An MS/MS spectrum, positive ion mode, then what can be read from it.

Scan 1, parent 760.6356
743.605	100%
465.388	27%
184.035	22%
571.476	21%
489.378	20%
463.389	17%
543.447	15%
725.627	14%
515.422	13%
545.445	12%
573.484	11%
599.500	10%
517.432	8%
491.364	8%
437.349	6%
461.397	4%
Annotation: Best ion formula, uncertain: C47H86NO6+. Elutes at 65.1 min.

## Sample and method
Source: Mus musculus
Method: LC-MS/MS lipidomics, HSS T3 column, Velos Orbitrap, positive mode
Material: lung
Strain: C57BL/6J
Study: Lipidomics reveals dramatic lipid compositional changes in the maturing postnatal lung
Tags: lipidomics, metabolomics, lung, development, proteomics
